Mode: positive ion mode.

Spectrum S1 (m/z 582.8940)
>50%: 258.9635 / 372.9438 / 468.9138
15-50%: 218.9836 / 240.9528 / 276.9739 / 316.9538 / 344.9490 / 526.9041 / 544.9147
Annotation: Reads as inorganic or metal-containing ion. Estimated probability 0.80. Observed at 1.0 min.

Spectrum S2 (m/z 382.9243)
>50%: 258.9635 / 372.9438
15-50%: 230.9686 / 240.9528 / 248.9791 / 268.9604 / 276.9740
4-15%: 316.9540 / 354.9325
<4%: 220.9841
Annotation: Reads as inorganic or metal-containing ion. Estimated probability 0.80. Observed at 1.0 min.

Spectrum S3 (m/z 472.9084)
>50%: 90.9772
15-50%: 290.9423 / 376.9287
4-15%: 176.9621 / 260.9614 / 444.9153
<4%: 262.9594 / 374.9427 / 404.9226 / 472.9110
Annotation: Reads as inorganic or metal-containing ion. Estimated probability 0.80. Observed at 1.1 min.

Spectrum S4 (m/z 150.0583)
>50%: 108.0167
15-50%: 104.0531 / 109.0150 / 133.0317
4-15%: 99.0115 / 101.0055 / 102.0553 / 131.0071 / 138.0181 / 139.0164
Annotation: Composition C5H12NO2S+; not identified further. Some main peaks are unassigned, so the spectrum may be mixed. Observed at 1.3 min.

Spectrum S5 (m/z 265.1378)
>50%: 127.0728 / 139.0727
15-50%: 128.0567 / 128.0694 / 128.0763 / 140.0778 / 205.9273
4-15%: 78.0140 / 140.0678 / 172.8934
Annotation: Tentatively Nc1nc(N)nc(NCNc2nc(N)nc(N)n2)n1 (C7H12N12, [M+H]+). Estimated probability 0.63. Observed at 1.4 min.
Candidates for C7H12N12 [M+H]+, with the chance of each: Nc1nc(N)nc(NCNc2nc(N)nc(N)n2)n1 (63%); not listed (37%)

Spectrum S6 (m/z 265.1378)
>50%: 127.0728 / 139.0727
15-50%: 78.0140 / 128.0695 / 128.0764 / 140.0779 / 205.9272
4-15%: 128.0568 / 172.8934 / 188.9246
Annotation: Tentatively Nc1nc(N)nc(NCNc2nc(N)nc(N)n2)n1 (C7H12N12, [M+H]+). Some main peaks are unassigned, so the spectrum may be mixed. Observed at 1.5 min.

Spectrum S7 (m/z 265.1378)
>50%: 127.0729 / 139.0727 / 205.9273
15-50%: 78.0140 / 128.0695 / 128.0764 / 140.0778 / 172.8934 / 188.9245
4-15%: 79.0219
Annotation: Tentatively Nc1nc(N)nc(NCNc2nc(N)nc(N)n2)n1 (C7H12N12, [M+H]+). Some main peaks are unassigned, so the spectrum may be mixed. Observed at 1.6 min.

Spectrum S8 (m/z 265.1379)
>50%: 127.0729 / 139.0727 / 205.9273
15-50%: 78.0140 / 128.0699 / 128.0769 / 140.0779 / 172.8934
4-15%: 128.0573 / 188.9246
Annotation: Tentatively Nc1nc(N)nc(NCNc2nc(N)nc(N)n2)n1 (C7H12N12, [M+H]+). Some main peaks are unassigned, so the spectrum may be mixed. Observed at 1.6 min.

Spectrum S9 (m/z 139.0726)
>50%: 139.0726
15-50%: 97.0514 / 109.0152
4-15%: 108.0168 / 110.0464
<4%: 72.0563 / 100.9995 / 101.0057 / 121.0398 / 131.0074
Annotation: Composition C4H7N6+; not identified further. May be an in-source fragment. Estimated probability 0.94. Observed at 1.6 min.

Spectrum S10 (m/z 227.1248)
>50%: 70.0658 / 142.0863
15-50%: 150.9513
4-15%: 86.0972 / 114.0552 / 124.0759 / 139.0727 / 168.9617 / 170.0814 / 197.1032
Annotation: Small ions: 170.0814 C8H12NO3+. Observed at 1.7 min.

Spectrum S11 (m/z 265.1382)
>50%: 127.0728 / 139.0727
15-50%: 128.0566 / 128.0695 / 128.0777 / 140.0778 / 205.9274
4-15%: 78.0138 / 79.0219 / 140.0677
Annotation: Tentatively Nc1nc(N)nc(NCNc2nc(N)nc(N)n2)n1 (C7H12N12, [M+H]+). Estimated probability 0.64. Observed at 1.9 min.
Candidates for C7H12N12 [M+H]+, with the chance of each: Nc1nc(N)nc(NCNc2nc(N)nc(N)n2)n1 (64%); not listed (36%)

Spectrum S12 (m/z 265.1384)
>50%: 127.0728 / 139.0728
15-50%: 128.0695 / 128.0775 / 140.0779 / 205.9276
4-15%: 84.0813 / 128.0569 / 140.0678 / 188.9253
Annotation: Tentatively Nc1nc(N)nc(NCNc2nc(N)nc(N)n2)n1 (C7H12N12, [M+H]+). Estimated probability 0.63. Observed at 1.9 min.
Candidates for C7H12N12 [M+H]+, with the chance of each: Nc1nc(N)nc(NCNc2nc(N)nc(N)n2)n1 (63%); not listed (37%)

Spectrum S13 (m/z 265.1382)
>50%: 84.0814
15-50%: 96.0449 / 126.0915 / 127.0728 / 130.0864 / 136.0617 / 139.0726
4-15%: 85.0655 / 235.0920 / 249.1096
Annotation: Tentatively Nc1nc(N)nc(NCNc2nc(N)nc(N)n2)n1 (C7H12N12, [M+H]+). This scan alone may not settle the call. Estimated probability 0.58. Observed at 1.9 min.
Candidates for C7H12N12 [M+H]+, with the chance of each: Nc1nc(N)nc(NCNc2nc(N)nc(N)n2)n1 (58%); not listed (42%)

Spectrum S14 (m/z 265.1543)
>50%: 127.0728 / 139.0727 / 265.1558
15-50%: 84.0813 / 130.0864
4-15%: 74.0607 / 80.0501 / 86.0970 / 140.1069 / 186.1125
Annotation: Tentative composition C14H21N2O3+. This scan alone may not settle the call. Some main peaks are unassigned, so the spectrum may be mixed. Observed at 1.9 min.

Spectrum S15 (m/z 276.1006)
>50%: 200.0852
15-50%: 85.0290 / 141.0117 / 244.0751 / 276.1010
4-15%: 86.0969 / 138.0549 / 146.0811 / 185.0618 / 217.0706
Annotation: Neutral losses: CH4O to 244.0751. Small ions: 146.0811 C6H12NO3+, 138.0549 C7H8NO2+, 85.0290 C4H5O2+. Tentative formulas, best first: C10H18N3O4S+ (score 0.09, explains 88%). Observed at 2.0 min.

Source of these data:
Organisms in the study include: Fungi, Bacteria, Eukaryota
Preparation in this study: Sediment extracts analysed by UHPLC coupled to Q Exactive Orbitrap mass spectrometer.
This injection: material: ocean sediment; method: UHPLC Q Exactive Orbitrap
Dataset: Ocean Sediments
